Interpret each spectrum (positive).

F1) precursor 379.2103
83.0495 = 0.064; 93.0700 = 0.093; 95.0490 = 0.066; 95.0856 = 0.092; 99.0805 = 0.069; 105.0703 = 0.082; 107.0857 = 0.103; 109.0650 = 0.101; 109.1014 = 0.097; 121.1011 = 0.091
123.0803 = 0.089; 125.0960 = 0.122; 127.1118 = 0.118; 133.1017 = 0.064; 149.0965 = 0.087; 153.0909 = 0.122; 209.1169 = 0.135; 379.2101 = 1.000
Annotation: Best ion formula, uncertain: C19H32NaO6+. Another ion of the same compound would help confirm this. (p = 0.71). Retention time: 277 s.
Fragment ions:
379.2101 = precursor
209.1169 = C12H17O3+
153.0909 = C9H13O2+
149.0965 = C10H13O+
133.1017 = C10H13+
127.1118 = C8H15O+
125.0960 = C8H13O+
123.0803 = C8H11O+
121.1011 = C9H13+
109.1014 = C8H13+
109.0650 = C7H9O+
107.0857 = C8H11+
105.0703 = C8H9+
99.0805 = C6H11O+
95.0856 = C7H11+
95.0490 = C6H7O+
93.0700 = C7H9+
83.0495 = C5H7O+

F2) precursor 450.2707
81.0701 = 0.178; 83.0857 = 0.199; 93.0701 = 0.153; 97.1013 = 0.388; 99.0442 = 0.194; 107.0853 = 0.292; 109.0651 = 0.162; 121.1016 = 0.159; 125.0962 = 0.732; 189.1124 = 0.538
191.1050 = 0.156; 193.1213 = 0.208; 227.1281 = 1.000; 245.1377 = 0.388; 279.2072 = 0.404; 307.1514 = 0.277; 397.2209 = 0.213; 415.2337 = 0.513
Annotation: Best ion formula, uncertain: C21H40NO9+. Retention time: 277 s.
Fragment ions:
415.2337 = C21H35O8+ loss of H2O + NH3
397.2209 = C21H33O7+ loss of 2 H2O + NH3
245.1377 = C12H21O5+
227.1281 = C12H19O4+
189.1124 = C9H17O4+
125.0962 = C8H13O+
121.1016 = C9H13+
109.0651 = C7H9O+
107.0853 = C8H11+
99.0442 = C5H7O2+
97.1013 = C7H13+
93.0701 = C7H9+
83.0857 = C6H11+
81.0701 = C6H9+

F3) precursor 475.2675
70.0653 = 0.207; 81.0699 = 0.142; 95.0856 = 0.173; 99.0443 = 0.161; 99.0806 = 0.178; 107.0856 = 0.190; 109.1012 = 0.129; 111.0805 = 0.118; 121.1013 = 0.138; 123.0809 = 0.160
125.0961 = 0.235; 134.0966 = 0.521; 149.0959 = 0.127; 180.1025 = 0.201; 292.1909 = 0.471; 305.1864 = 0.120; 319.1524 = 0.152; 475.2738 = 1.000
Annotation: Small ions: 134.0966 C9H12N+, 123.0809 C8H11O+, 121.1013 C9H13+, 111.0805 C7H11O+, 109.1012 C8H13+, 107.0856 C8H11+, 99.0806 C6H11O+, 99.0443 C5H7O2+, 95.0856 C7H11+, 81.0699 C6H9+, 70.0653 C4H8N+. Retention time: 278 s.

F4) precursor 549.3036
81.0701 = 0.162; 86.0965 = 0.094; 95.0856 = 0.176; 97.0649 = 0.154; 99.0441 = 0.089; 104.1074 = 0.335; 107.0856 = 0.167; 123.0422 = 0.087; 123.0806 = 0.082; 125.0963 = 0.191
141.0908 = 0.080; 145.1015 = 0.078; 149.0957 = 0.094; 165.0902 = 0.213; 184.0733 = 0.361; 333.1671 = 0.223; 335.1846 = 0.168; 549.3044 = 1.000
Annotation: Small ions: 145.1015 C11H13+, 125.0963 C8H13O+, 123.0806 C8H11O+, 107.0856 C8H11+, 104.1074 C5H14NO+, 99.0441 C5H7O2+, 97.0649 C6H9O+, 95.0856 C7H11+, 86.0965 C5H12N+, 81.0701 C6H9+. Retention time: 276 s.

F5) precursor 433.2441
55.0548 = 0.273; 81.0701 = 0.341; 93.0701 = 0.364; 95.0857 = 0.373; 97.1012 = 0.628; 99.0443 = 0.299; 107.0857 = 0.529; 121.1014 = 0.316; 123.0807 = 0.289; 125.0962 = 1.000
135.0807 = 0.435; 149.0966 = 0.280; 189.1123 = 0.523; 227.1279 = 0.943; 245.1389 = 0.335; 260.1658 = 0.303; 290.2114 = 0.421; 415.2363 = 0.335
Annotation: Best ion formula, uncertain: C21H37O9+. Another ion of the same compound would help confirm this. (p = 0.81). Retention time: 278 s.
Fragment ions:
245.1389 = C12H21O5+
227.1279 = C12H19O4+
189.1123 = C9H17O4+
149.0966 = C10H13O+
135.0807 = C9H11O+
125.0962 = C8H13O+
123.0807 = C8H11O+
121.1014 = C9H13+
107.0857 = C8H11+
99.0443 = C5H7O2+
97.1012 = C7H13+
95.0857 = C7H11+
93.0701 = C7H9+
81.0701 = C6H9+
55.0548 = C4H7+

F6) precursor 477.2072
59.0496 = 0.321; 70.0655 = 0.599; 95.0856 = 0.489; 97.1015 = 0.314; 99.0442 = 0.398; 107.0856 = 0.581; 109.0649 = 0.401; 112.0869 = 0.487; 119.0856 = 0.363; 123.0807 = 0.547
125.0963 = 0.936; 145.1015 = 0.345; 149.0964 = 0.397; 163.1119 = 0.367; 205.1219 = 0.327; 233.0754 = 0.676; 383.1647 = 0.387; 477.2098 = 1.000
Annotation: Small ions: 163.1119 C11H15O+, 149.0964 C10H13O+, 145.1015 C11H13+, 125.0963 C8H13O+, 123.0807 C8H11O+, 119.0856 C9H11+, 112.0869 C5H10N3+, 109.0649 C7H9O+, 107.0856 C8H11+, 99.0442 C5H7O2+, 97.1015 C7H13+, 95.0856 C7H11+, 70.0655 C4H8N+, 59.0496 C3H7O+. Retention time: 277 s.

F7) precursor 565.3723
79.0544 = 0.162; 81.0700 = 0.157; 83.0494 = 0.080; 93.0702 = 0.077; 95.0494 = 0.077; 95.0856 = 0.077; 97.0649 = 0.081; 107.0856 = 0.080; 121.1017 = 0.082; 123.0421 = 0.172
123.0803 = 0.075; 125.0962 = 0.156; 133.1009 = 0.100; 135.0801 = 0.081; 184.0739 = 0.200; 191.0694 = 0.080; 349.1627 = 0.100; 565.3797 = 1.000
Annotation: Small ions: 133.1009 C10H13+, 125.0962 C8H13O+, 121.1017 C9H13+, 107.0856 C8H11+, 97.0649 C6H9O+, 95.0856 C7H11+, 95.0494 C6H7O+, 93.0702 C7H9+, 83.0494 C5H7O+, 81.0700 C6H9+, 79.0544 C6H7+. Retention time: 279 s.

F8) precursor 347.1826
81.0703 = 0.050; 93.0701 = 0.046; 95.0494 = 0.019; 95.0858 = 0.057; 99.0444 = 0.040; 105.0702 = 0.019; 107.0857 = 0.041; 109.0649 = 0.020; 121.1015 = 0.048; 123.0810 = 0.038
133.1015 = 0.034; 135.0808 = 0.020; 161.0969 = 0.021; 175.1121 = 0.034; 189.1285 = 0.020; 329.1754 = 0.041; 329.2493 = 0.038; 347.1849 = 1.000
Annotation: Likely formula C18H28O5 ([M+Na]+, ion C18H28NaO5+). (p = 0.73). Retention time: 278 s.
Fragment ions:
347.1849 = precursor
189.1285 = C13H17O+
175.1121 = C12H15O+
161.0969 = C11H13O+
135.0808 = C9H11O+
133.1015 = C10H13+
123.0810 = C8H11O+
121.1015 = C9H13+
109.0649 = C7H9O+
107.0857 = C8H11+
105.0702 = C8H9+
99.0444 = C5H7O2+
95.0858 = C7H11+
95.0494 = C6H7O+
93.0701 = C7H9+
81.0703 = C6H9+

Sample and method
Organism or sample type: Homo sapiens
Acquired on: Q Exactive
Sample: extract: 50% ethanol; material: feces; swab type: S3; method: C18 RP-UHPLC Q Exactive positive
Title: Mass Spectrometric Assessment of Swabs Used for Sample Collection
